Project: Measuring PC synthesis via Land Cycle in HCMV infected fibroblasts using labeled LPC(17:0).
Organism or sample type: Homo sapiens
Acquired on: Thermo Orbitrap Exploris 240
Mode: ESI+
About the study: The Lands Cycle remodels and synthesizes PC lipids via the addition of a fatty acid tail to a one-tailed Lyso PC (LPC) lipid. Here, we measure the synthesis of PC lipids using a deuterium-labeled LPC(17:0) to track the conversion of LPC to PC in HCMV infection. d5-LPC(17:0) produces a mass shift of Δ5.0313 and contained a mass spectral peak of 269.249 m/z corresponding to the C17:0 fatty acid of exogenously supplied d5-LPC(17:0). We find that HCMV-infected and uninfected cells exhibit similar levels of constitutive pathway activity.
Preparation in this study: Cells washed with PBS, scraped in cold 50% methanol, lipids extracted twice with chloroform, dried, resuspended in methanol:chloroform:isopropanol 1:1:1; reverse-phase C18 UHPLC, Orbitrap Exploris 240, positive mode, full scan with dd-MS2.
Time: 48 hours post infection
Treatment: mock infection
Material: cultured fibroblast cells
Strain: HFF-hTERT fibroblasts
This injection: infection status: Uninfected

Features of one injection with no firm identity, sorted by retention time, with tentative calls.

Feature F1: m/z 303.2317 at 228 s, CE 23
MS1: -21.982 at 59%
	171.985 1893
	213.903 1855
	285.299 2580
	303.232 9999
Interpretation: Ion formula probably C20H31O2+.

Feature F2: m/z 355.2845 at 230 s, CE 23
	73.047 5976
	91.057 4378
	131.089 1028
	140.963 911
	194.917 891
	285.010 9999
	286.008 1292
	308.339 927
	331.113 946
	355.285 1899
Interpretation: Reads as siloxane background ion. Estimated probability 0.95. The spectrum may be mixed.

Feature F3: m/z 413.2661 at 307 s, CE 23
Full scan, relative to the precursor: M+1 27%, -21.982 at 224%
	65.009 224
	253.044 189
	301.141 1021 C16H22NaO4+
	413.266 9999 precursor
Interpretation: Likely formula C24H38O4 ([M+Na]+, ion C24H38NaO4+). Estimated probability 0.78.
Structure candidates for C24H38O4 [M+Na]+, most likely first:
Dioctyl Phthalate, CCCCCCCCOC(=O)c1ccccc1C(=O)OCCCCCCCC, p=0.37
Diisooctyl phthalate, CC(C)CCCCCOC(=O)c1ccccc1C(=O)OCCCCCC(C)C, p=0.12
none of these, p=0.51

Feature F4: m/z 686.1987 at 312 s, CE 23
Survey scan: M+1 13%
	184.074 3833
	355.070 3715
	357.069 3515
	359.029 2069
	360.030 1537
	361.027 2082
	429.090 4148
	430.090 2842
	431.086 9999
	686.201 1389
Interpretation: No confident match or formula.

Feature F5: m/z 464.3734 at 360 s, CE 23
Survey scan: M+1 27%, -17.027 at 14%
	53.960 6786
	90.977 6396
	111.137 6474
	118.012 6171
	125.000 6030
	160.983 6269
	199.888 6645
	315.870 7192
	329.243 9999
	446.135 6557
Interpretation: Ion formula probably C28H50NO4+. A better scan would help confirm this. Some main peaks are unassigned, so the spectrum may be mixed.

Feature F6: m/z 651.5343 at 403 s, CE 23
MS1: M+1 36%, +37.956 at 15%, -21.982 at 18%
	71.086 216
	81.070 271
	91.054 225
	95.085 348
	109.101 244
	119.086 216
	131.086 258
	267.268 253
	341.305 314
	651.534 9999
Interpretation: Not annotated.

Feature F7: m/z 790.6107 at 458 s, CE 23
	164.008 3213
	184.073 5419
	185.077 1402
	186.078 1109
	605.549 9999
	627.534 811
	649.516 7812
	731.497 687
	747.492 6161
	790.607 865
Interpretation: A weak lead: PC 36:1, C44H86NO8P, [M+H]+. The selected precursor is its M+2 isotope peak. Estimated probability 0.52. The spectrum may be mixed.

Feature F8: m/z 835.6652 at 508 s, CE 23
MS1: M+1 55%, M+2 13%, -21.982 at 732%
	652.599 2605 C42H79NNaO2+
	776.591 9999 C44H84NNaO6P+
	835.665 8227 precursor
Interpretation: Likely the lipid SM 42:2;O2 (C47H93N2O6P, [M+Na]+). Estimated probability 0.82.

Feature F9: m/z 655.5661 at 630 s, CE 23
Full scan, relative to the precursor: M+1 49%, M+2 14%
	125.097 462
	186.115 486
	255.211 9999 C19H27+
	285.257 485 C21H33+
	359.255 479
	384.671 512
	392.358 605
	511.451 2293 C35H59O2+
	596.653 519
	655.557 2705
Interpretation: Ion formula probably C43H75O4+. Estimated probability 0.64.

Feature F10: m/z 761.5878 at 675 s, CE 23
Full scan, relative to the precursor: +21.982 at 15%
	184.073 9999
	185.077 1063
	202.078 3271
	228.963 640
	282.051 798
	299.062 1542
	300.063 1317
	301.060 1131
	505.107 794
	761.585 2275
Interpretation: Lipid PC 34:1 (C42H82NO8P, [M+H]+); chains and positions are not fixed. The selected precursor is its M+1 isotope peak. Estimated probability 0.90.

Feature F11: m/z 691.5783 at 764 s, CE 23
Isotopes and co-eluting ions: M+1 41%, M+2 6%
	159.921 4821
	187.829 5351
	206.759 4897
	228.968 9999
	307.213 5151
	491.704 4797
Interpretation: Reads as inorganic or metal-containing ion. Estimated probability 0.65.

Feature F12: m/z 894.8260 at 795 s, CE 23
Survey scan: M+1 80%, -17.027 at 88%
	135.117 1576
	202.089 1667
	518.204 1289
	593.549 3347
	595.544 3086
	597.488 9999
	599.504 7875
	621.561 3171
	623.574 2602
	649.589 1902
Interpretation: No confident match or formula.

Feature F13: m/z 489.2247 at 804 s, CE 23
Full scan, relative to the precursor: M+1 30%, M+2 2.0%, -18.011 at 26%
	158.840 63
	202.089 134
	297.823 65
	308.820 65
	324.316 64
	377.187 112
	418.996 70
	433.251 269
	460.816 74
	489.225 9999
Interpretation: Unassigned.

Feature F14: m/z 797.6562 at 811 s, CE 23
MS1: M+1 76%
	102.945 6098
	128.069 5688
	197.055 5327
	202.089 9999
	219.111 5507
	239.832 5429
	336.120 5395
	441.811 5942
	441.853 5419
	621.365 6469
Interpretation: Ion formula probably C53H90KO2+. This ion alone may not settle the call. Some main peaks are unassigned, so the spectrum may be mixed.

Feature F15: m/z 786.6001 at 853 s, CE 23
	84.022 1769
	90.863 1559
	102.128 1836 C6H16N+
	184.074 9999 C5H15NO4P+
	188.852 1467
	202.089 3134
	228.967 1899
	263.196 1407
	637.924 1503
	786.602 4079 precursor
Interpretation: Composition C44H85NO8P+; not identified further. A better scan would help confirm this. Estimated probability 0.94. The spectrum may be mixed.

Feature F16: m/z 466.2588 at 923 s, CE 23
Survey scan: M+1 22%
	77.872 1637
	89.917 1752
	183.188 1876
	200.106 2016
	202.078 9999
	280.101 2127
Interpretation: Formula candidates: C28H36NO5+, score 0.36.

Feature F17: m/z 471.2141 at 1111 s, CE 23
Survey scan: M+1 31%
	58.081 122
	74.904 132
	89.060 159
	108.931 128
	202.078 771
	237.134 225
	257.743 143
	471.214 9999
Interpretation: Formula candidates: C23H36O8P+, score 0.26.

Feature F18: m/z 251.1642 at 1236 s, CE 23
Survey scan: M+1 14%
	75.044 1222 C3H7O2+
	117.091 1433 C6H13O2+
	135.081 5278 C9H11O+
	177.128 794 C12H17O+
	202.078 1590
	251.164 9999 precursor
Interpretation: Ion formula probably C15H23O3+. Estimated probability 0.56.

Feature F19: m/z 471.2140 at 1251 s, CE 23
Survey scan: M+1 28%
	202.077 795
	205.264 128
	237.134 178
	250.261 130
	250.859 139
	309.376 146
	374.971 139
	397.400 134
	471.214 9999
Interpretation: Formula candidates: C23H36O8P+, score 0.23.

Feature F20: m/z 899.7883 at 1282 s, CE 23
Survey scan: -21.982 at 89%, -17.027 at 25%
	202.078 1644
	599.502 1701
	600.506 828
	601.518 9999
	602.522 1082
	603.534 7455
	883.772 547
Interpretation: Ion formula probably C57H104NO6+.

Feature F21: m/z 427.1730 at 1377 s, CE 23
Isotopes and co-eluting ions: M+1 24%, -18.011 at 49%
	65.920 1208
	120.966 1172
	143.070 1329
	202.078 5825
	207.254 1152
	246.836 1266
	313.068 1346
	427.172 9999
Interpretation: Formula candidates: C17H32O10P+, score 0.12.

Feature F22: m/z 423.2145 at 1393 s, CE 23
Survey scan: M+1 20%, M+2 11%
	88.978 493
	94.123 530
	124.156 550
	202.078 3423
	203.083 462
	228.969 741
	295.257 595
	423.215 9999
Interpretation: Formula candidates: C19H36O8P+, score 0.23.

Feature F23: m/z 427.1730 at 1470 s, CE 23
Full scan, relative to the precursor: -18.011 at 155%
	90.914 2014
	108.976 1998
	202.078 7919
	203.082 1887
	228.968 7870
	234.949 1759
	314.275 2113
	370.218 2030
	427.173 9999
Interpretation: Formula candidates: C17H32O10P+, score 0.13.

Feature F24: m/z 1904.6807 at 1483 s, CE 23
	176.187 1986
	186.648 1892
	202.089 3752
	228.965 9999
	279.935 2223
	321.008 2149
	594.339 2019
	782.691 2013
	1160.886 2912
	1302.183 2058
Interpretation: Ion formula probably C122H224NaO12+. Some main peaks are unassigned, so the spectrum may be mixed.

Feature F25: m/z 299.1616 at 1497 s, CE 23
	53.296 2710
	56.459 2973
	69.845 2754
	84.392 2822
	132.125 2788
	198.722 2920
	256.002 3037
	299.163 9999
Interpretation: Ion formula probably C17H24NaO3+. This ion alone may not settle the call. Some main peaks are unassigned, so the spectrum may be mixed. The spectrum may be mixed.

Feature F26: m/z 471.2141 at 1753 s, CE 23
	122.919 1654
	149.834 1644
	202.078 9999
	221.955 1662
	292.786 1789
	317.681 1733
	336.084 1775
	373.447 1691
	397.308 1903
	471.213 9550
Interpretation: Formula candidates: C23H36O8P+, score 0.11.
